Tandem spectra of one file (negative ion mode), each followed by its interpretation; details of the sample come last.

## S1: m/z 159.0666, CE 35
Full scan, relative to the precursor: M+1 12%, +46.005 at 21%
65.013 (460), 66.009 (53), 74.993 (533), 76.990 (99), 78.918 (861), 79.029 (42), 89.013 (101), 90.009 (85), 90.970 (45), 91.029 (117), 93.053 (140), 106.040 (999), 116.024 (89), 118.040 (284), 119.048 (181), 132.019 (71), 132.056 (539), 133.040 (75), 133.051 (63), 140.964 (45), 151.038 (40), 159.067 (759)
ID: Best ion formula, uncertain: C8H7N4-. The call may need more than this one scan. Retention 21.8 min.

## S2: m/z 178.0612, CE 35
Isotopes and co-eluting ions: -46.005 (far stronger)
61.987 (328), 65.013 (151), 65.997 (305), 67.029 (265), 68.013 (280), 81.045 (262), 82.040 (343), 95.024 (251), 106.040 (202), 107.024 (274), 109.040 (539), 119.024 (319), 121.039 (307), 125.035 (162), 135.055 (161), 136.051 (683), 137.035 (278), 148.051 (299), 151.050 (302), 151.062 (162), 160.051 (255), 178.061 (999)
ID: Best ion formula, uncertain: C8H8N3O2-. This scan alone may not settle the call. Retention 21.8 min.

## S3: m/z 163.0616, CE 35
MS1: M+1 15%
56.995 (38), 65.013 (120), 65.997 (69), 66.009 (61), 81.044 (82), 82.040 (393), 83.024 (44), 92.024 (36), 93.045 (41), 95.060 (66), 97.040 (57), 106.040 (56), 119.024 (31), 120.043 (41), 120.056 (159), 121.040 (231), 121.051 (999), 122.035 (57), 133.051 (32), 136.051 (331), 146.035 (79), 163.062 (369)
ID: Best ion formula, uncertain: C7H7N4O-. The call may need more than this one scan. Retention 21.8 min.

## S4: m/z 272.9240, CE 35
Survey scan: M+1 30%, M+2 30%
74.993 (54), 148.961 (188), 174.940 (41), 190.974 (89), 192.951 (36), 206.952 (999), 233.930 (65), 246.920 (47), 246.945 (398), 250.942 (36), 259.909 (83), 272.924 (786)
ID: Likely inorganic or metal-containing ion. Retention 21.9 min.

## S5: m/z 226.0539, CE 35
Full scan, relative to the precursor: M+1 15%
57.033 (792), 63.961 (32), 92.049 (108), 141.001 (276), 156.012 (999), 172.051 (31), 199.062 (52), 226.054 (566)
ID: Best ion formula, uncertain: C10H12NO3S-. The call may need more than this one scan. Retention 21.9 min.

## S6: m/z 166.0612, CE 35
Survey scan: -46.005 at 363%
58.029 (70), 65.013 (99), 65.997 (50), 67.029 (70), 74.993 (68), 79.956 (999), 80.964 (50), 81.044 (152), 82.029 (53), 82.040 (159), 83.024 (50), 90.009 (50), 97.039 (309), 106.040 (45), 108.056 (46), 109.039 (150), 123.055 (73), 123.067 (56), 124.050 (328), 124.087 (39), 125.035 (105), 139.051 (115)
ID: Mass differences fit HCN to 139.051, C2H2O to 124.050. Retention 21.9 min.

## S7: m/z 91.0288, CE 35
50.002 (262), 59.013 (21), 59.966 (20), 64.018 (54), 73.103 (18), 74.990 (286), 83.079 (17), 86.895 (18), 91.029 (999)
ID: Unassigned. The spectrum may be mixed. Retention 21.9 min.

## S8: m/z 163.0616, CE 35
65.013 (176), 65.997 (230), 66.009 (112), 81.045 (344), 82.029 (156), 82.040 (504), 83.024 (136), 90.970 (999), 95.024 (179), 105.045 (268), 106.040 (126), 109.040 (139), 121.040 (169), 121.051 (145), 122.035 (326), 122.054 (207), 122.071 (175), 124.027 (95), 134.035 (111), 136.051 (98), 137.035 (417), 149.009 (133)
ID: Best ion formula, uncertain: C7H7N4O-. The call may need more than this one scan. Retention 21.9 min.

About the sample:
Mass spectrometer: Q Exactive
Run details: setting: Puget Sound seawater, 8 m depth, summer; time: 24 hours; method: HILIC negative mode DDA; dose: 90 nM; latitude and longitude as deposited: 48.15 N, 123.01 W; material: marine particulate matter on filter; treatment: 13C7,15N-labelled homarine
Project: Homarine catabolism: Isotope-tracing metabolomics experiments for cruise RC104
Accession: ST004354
